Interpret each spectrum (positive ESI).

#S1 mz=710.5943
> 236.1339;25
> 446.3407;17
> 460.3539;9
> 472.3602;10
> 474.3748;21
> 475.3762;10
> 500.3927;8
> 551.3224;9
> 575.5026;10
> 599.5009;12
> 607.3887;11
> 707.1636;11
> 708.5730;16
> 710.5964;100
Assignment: Best ion formula, uncertain: C42H80NO7+. Elutes at 7.0 min.

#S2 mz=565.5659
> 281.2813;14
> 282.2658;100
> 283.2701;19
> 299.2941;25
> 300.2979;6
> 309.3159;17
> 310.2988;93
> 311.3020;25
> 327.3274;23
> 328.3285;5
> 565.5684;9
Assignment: Ranked ion formulas (unconfirmed): C36H73N2O2+ 0.42. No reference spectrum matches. Elutes at 7.4 min.

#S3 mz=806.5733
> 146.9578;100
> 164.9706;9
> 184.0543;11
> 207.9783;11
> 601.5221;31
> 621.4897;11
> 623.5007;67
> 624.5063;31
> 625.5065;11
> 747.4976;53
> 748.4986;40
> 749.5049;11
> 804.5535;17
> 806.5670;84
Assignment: Best ion formula, uncertain: C46H81NO8P+. Confidence 0.67. Elutes at 7.5 min.
Peak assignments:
- 621.4897: C41H65O4+
- 747.4976: C43H72O8P+ (C3H9N lost)
- 806.5670: precursor

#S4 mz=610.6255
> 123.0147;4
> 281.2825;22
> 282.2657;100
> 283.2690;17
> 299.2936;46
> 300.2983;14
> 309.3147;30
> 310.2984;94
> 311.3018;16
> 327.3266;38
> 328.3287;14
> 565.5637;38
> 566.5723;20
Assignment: Ranked ion formulas (unconfirmed): C38H80N3O2+ 0.78. The first would be C38H79N3O2 as [M+H]+. Assuming C38H80N3O2+: fragment formulas: 565.5637 C36H73N2O2+, 327.3266 C21H43O2+, 309.3147 C21H41O+, 299.2936 C19H39O2+. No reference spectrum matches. Elutes at 7.4 min.

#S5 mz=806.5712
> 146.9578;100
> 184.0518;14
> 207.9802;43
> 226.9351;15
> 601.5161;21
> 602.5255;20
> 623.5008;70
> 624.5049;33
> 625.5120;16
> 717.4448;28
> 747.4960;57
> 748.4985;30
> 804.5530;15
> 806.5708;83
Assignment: Best ion formula, uncertain: C46H81NO8P+. Confidence 0.67. Elutes at 9.3 min.
Peak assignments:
- 601.5161: C39H69O4+
- 602.5255: C35H73NO4P+
- 747.4960: C43H72O8P+ (C3H9N lost)
- 806.5708: precursor

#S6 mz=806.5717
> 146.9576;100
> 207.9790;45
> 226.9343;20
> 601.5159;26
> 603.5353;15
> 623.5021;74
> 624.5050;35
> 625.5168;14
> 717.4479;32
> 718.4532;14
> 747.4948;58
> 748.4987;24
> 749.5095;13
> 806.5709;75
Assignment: Best ion formula, uncertain: C46H81NO8P+. Confidence 0.67. Elutes at 9.3 min.
Peak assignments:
- 601.5159: C39H69O4+
- 603.5353: C39H71O4+
- 747.4948: C43H72O8P+ (C3H9N lost)
- 749.5095: C43H74O8P+ (C3H7N lost)
- 806.5709: precursor

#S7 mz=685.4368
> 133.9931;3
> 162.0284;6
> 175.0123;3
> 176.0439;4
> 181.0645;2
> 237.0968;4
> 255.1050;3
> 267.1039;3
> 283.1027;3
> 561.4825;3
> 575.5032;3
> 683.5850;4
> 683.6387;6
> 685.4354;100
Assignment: Best ion formula, uncertain: C42H63NaO4P+. This ion alone may not settle the call. Elutes at 8.4 min.

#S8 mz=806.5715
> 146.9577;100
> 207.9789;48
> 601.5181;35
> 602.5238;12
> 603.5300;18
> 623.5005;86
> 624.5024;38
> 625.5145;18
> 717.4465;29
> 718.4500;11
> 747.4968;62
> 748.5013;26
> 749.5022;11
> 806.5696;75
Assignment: Best ion formula, uncertain: C46H81NO8P+. Confidence 0.67. Elutes at 9.2 min.
Peak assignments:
- 601.5181: C39H69O4+
- 625.5145: C34H74O7P+
- 747.4968: C43H72O8P+ (C3H9N lost)
- 806.5696: precursor

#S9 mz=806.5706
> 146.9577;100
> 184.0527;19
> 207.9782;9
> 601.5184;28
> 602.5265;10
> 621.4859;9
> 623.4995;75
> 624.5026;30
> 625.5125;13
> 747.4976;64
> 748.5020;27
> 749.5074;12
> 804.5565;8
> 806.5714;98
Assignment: Best ion formula, uncertain: C46H81NO8P+. Confidence 0.67. Elutes at 7.3 min.
Peak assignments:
- 601.5184: C39H69O4+
- 623.4995: C34H72O7P+
- 747.4976: C43H72O8P+ (C3H9N lost)
- 806.5714: precursor

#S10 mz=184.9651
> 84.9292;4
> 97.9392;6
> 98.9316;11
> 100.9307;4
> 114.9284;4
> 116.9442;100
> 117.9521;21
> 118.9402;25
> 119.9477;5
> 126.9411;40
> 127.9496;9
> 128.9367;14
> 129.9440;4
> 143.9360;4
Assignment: Likely inorganic or metal-containing ion. Confidence 0.80. Elutes at 9.4 min.

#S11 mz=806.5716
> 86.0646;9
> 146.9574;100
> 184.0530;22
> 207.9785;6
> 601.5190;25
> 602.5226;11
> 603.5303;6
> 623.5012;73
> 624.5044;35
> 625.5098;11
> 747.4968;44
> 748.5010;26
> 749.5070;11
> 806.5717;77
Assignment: Best ion formula, uncertain: C46H81NO8P+. Confidence 0.67. Elutes at 7.0 min.
Peak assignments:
- 601.5190: C39H69O4+
- 747.4968: C43H72O8P+ (C3H9N lost)
- 748.5010: C43H73O8P+•
- 806.5717: precursor

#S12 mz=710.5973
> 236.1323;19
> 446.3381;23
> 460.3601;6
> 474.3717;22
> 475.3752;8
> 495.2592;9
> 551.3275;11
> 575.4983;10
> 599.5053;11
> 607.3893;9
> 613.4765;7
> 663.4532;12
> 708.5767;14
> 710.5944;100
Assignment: Best ion formula, uncertain: C42H80NO7+. This scan alone may not settle the call. Elutes at 7.1 min.

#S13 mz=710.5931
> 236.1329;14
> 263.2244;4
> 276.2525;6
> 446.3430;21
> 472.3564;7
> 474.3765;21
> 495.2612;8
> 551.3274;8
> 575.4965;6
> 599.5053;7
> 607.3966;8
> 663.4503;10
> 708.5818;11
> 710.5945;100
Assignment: Best ion formula, uncertain: C42H80NO7+. Elutes at 7.1 min.

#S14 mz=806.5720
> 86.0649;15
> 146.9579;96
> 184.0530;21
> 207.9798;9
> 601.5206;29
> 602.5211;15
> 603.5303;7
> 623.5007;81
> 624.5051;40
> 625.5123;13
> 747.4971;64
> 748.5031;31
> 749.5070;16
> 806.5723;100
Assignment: Best ion formula, uncertain: C46H81NO8P+. Confidence 0.67. Elutes at 6.9 min.
Peak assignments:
- 601.5206: C39H69O4+
- 747.4971: C43H72O8P+ (C3H9N lost)
- 806.5723: precursor

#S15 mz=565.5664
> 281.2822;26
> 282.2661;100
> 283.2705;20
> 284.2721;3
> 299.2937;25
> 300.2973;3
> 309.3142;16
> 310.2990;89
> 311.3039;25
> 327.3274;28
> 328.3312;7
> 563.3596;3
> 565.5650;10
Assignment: Ranked ion formulas (unconfirmed): C36H73N2O2+ 0.24. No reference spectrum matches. Elutes at 7.5 min.

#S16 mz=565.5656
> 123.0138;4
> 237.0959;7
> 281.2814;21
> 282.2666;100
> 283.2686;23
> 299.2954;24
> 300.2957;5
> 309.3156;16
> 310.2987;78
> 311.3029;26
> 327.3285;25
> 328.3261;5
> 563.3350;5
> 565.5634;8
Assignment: Ranked ion formulas (unconfirmed): C36H73N2O2+ 0.09. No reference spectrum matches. Elutes at 7.5 min.

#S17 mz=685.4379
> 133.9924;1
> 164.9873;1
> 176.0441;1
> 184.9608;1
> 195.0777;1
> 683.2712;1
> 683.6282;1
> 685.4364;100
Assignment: Best ion formula, uncertain: C42H63NaO4P+. This ion alone may not settle the call. Elutes at 8.4 min.

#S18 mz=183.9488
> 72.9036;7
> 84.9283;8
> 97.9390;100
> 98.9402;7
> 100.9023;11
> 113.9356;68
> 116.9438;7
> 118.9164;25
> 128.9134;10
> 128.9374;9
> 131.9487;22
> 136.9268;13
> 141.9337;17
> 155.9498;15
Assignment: Likely inorganic or metal-containing ion. Confidence 0.80. Elutes at 9.7 min.

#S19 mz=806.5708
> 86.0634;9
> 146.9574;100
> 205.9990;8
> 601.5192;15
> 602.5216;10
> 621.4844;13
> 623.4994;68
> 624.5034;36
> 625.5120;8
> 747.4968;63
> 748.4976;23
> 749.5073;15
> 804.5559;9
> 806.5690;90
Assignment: Best ion formula, uncertain: C46H81NO8P+. Confidence 0.67. Elutes at 7.5 min.
Peak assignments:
- 601.5192: C39H69O4+
- 623.4994: C34H72O7P+
- 747.4968: C43H72O8P+ (C3H9N lost)
- 806.5690: precursor

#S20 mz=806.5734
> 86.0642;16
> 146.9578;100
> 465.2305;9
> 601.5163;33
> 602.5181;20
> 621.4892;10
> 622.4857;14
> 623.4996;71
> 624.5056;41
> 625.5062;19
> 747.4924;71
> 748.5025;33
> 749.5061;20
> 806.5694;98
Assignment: Best ion formula, uncertain: C46H81NO8P+. Confidence 0.67. Elutes at 7.6 min.
Peak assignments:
- 601.5163: C39H69O4+
- 621.4892: C41H65O4+
- 622.4857: C40H64NO4+
- 623.4996: C34H72O7P+
- 747.4924: C43H72O8P+ (C3H9N lost)
- 748.5025: C43H73O8P+•
- 806.5694: precursor

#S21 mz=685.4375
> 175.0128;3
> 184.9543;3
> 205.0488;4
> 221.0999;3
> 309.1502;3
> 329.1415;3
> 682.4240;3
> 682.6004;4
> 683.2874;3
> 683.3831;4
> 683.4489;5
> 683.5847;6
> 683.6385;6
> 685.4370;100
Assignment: Best ion formula, uncertain: C42H63NaO4P+. This ion alone may not settle the call. Elutes at 8.4 min.

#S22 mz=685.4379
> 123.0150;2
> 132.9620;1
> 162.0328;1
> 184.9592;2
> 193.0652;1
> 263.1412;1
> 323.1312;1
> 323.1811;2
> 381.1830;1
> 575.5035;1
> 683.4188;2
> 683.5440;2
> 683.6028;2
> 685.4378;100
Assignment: Best ion formula, uncertain: C42H63NaO4P+. This ion alone may not settle the call. Elutes at 8.4 min.

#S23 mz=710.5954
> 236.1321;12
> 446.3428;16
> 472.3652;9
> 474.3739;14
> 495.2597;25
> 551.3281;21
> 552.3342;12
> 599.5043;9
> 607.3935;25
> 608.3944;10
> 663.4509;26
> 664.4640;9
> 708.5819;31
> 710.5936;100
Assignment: Best ion formula, uncertain: C42H80NO7+. Much of the strong signal is not assigned to this ion. Elutes at 7.5 min.

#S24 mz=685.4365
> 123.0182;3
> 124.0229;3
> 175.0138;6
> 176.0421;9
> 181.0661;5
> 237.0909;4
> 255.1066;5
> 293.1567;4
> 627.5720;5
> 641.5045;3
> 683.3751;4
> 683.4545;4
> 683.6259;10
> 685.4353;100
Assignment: Best ion formula, uncertain: C42H63NaO4P+. This ion alone may not settle the call. Elutes at 8.3 min.

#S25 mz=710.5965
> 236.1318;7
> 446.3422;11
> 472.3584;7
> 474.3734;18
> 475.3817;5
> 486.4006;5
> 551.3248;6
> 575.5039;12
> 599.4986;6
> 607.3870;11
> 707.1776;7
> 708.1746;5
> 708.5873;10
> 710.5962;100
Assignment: Best ion formula, uncertain: C42H80NO7+. This scan alone may not settle the call. Elutes at 7.1 min.

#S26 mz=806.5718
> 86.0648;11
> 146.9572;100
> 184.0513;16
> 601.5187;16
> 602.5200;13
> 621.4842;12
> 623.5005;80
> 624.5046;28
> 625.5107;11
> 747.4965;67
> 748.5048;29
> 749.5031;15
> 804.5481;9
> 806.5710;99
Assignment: Best ion formula, uncertain: C46H81NO8P+. Confidence 0.67. Elutes at 7.5 min.
Peak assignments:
- 601.5187: C39H69O4+
- 621.4842: C34H70O7P+
- 747.4965: C43H72O8P+ (C3H9N lost)
- 748.5048: C43H73O8P+•
- 806.5710: precursor

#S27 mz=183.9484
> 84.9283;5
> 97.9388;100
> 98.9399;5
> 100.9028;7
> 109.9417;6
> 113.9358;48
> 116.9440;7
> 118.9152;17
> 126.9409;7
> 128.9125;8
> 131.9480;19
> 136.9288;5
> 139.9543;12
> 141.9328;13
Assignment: Likely inorganic or metal-containing ion. Confidence 0.80. Elutes at 9.7 min.

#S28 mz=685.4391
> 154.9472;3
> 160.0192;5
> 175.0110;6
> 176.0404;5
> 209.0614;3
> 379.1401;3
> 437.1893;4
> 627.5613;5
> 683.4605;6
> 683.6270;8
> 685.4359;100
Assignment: Best ion formula, uncertain: C42H63NaO4P+. This ion alone may not settle the call. Elutes at 8.3 min.

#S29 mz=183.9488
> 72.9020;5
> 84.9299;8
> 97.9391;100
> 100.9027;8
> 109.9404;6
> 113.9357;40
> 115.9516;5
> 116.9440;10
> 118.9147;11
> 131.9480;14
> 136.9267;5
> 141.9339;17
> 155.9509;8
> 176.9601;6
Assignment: Likely inorganic or metal-containing ion. Confidence 0.80. Elutes at 9.8 min.

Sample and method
Organism: Hemimycena sp.
MS platform: impact HD
Sample: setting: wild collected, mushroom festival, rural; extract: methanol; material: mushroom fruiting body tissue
Data set: Mount Pisgah Mushrooms 2019 Samples
Accession: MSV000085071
